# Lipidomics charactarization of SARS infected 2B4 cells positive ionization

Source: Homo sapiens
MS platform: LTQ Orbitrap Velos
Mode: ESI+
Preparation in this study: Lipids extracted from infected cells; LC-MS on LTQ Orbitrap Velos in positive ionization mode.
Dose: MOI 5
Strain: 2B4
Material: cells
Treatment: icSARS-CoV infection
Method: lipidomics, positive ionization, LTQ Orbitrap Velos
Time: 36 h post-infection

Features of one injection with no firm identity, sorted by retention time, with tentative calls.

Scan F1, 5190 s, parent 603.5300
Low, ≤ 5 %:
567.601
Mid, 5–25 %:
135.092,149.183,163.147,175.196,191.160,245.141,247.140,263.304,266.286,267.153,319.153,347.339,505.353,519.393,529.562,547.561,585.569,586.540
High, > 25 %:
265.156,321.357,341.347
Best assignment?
Ion formula probably C39H71O4+. A better scan would help confirm this. Some main peaks are unassigned, so the spectrum may be mixed.

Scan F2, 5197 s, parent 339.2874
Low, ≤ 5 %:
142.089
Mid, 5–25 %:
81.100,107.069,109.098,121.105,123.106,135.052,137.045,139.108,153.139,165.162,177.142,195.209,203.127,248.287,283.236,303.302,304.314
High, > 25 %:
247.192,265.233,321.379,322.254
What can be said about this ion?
Ion formula probably C21H39O3+. A better scan would help confirm this. Some main peaks are unassigned, so the spectrum may be mixed.

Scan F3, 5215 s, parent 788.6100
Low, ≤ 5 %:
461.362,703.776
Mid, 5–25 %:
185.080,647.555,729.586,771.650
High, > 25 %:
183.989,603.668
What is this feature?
Ion formula probably C44H87NO8P+.

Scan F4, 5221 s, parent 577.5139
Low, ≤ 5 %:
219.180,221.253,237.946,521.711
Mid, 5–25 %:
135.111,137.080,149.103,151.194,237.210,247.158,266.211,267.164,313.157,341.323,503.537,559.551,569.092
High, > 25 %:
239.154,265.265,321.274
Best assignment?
Composition C37H69O4+; not identified further. A better scan would help confirm this.

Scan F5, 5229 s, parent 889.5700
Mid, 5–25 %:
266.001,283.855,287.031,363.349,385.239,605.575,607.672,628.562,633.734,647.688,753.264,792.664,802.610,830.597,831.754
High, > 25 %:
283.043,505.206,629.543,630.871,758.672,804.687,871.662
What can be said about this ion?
Ion formula probably C47H86O13P+. This ion alone may not settle the call.

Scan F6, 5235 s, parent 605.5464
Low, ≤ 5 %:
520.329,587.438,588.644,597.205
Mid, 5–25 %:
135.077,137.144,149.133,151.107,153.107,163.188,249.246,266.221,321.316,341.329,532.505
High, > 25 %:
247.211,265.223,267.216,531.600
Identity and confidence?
Ion formula probably C39H73O4+. A better scan would help confirm this.

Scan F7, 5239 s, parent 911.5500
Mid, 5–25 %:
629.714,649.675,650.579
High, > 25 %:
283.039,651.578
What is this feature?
A weak lead: PI 38:3, C47H85O13P, [M+Na]+. A better scan would help confirm this.

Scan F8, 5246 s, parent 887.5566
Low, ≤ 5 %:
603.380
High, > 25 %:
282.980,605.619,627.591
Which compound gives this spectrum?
Ion formula probably C47H84O13P+. A better scan would help confirm this.

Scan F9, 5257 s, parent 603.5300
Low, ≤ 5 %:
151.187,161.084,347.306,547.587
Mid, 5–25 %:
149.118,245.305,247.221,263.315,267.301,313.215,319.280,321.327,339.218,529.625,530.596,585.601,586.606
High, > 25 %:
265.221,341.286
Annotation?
Ion formula probably C39H71O4+. A better scan would help confirm this. Some main peaks are unassigned, so the spectrum may be mixed.

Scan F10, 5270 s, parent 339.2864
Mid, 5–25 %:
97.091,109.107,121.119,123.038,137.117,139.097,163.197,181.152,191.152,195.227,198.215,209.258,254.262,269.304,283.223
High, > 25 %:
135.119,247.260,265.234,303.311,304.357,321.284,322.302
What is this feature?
Composition C21H39O3+; not identified further. A better scan would help confirm this. Some main peaks are unassigned, so the spectrum may be mixed.

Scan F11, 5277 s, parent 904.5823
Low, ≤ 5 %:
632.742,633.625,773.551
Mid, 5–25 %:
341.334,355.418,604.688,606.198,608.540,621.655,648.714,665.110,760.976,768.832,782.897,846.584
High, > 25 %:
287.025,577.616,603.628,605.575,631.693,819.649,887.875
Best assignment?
Ion formula probably C47H87NO13P+.

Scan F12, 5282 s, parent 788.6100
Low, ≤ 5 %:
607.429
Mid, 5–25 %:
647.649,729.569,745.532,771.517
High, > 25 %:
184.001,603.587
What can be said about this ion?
Ion formula probably C44H87NO8P+.

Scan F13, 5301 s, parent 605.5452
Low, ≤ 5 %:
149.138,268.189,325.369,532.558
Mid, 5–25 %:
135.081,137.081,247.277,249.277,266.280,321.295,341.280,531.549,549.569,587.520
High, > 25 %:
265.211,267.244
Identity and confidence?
Composition C39H73O4+; not identified further. A better scan would help confirm this.

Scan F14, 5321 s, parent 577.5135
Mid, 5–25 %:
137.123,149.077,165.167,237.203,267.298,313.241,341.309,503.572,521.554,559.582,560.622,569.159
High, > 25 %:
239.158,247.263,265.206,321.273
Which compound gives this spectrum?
Composition C37H69O4+; not identified further. A better scan would help confirm this.

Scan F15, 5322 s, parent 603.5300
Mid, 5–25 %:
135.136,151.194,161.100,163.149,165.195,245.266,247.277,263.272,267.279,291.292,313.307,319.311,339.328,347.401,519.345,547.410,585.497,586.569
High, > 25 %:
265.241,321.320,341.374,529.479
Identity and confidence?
Ion formula probably C39H71O4+. A better scan would help confirm this.

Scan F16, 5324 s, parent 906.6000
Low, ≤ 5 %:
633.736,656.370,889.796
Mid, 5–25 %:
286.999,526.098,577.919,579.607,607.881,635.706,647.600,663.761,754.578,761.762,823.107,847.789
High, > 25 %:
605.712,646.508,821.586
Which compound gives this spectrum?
Ion formula probably C47H89NO13P+. This ion alone may not settle the call.

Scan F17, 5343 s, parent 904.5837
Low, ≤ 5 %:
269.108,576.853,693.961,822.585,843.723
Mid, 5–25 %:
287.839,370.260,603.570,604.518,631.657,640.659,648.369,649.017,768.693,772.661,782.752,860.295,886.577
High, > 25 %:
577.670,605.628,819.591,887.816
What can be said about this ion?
Ion formula probably C47H87NO13P+. A better scan would help confirm this.

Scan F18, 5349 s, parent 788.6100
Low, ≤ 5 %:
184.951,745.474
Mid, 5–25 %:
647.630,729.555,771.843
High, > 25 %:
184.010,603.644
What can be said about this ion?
Ion formula probably C44H87NO8P+.

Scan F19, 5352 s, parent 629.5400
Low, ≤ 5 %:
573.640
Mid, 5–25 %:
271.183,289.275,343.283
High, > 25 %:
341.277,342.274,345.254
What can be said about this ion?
Ranked ion formulas (unconfirmed): C36H73N2O6+ (score 0.23, explains 49%).

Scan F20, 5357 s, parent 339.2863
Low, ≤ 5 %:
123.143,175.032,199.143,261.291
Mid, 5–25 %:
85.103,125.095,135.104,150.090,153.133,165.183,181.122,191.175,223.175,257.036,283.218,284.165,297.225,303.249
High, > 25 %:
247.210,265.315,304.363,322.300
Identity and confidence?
Ion formula probably C21H39O3+. A better scan would help confirm this. Some main peaks are unassigned, so the spectrum may be mixed.

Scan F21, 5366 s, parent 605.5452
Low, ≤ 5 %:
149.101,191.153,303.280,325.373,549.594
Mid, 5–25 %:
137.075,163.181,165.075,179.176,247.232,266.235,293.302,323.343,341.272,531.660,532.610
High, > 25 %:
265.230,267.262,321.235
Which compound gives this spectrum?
Ion formula probably C39H73O4+. A better scan would help confirm this.

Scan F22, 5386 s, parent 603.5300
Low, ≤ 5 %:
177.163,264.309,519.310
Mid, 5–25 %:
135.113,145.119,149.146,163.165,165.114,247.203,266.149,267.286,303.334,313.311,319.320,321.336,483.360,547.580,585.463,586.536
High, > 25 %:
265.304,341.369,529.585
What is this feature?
Ion formula probably C39H71O4+. A better scan would help confirm this. Some main peaks are unassigned, so the spectrum may be mixed.
